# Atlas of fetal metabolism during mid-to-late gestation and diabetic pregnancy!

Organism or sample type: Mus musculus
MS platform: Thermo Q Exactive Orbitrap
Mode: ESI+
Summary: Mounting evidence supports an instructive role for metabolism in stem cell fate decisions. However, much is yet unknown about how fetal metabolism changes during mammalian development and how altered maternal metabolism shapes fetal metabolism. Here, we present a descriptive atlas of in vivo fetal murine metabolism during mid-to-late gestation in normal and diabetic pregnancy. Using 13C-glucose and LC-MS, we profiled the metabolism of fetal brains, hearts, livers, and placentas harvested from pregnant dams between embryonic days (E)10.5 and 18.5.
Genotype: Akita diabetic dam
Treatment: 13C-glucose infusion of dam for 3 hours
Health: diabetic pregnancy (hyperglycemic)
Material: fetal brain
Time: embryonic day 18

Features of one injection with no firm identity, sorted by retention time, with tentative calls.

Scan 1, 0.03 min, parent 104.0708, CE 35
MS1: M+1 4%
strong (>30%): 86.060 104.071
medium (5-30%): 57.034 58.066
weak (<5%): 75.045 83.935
Tentatively 3-aminoisobutanoic acid, CC(CN)C(=O)O or a related isomer (C4H9NO2, [M+H]+).
Peaks: 104.071 C4H10NO2+ precursor; 86.060 C4H8NO+ loss of H2O; 58.066 C3H8N+ loss of CH2O2; 57.034 C3H5O+ loss of CH5NO
Chance of each structure for C4H9NO2 [M+H]+: 0.40 3-aminoisobutanoic acid, CC(CN)C(=O)O; 0.60 other

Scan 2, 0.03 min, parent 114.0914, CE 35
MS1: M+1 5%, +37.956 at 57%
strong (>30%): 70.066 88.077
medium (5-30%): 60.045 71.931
The ion is C6H12NO+.
Peaks: 88.077 C4H10NO+ loss of C2H2; 70.066 C4H8N+ loss of C2H4O; 60.045 C2H6NO+ loss of C4H6
Chance of each structure for C6H13NO2 [M+H-H2O]+: 0.26 4-(2-Hydroxyethyl)morpholine, OCCN1CCOCC1; 0.74 other

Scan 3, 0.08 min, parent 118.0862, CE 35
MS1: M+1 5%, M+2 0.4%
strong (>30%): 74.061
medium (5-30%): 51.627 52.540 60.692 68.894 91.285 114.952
The ion is C5H12NO2+.
Peaks: 74.061 C3H8NO+ loss of C2H4O

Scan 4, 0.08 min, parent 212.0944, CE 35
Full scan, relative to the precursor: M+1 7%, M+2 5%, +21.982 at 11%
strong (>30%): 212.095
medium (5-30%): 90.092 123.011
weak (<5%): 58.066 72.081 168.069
The ion is C7H18NO4S+. Likely class: Organic sulfonic acids and derivatives.
Peaks: 212.095 C7H18NO4S+ precursor; 168.069 C5H14NO3S+ loss of C2H4O; 123.011 C3H7O3S+ loss of C4H11NO; 90.092 C4H12NO+; 72.081 C4H10N+; 58.066 C3H8N+
Chance of each structure for C7H17NO4S [M+H]+: 0.30 C[N+](C)(CCO)CCCS(=O)(=O)[O-]; 0.70 other

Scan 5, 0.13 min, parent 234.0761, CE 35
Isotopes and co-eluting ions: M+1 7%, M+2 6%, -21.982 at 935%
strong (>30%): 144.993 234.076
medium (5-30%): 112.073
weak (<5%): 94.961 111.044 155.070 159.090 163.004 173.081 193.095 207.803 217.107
Ion C7H17NNaO4S+, likely [M+Na]+ of C7H17NO4S; structure open. Likely class: Organic sulfonic acids and derivatives.
Peaks: 234.076 C7H17NNaO4S+ precursor; 163.004 C3H8NaO4S+ loss of C4H9N; 144.993 C3H6NaO3S+ loss of C4H11NO; 112.073 C4H11NNaO+
Chance of each structure for C7H17NO4S [M+Na]+: 0.32 C[N+](C)(CCO)CCCS(=O)(=O)[O-]; 0.68 other

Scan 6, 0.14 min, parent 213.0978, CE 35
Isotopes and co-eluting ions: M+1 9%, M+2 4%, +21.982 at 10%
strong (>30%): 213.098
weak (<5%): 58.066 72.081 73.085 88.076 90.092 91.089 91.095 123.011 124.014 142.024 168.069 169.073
The ion is C7H18NO4S+. Likely class: Organic sulfonic acids and derivatives. The selected precursor is its M+1 isotope peak.

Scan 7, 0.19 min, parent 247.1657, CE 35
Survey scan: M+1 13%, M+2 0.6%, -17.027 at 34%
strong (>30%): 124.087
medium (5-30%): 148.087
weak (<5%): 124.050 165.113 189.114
Best ion formula, uncertain: C12H19N6+.
Peaks: 165.113 C8H13N4+ loss of C4H6N2; 148.087 C8H10N3+ loss of C4H9N3; 124.087 C6H10N3+

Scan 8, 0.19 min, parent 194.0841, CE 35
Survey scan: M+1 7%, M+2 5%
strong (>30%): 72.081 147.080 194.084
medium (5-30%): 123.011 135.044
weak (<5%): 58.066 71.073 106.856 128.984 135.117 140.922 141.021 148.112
Best ion formula, uncertain: C7H16NO3S+.
Peaks: 194.084 C7H16NO3S+ precursor; 123.011 C3H7O3S+ loss of C4H9N; 72.081 C4H10N+
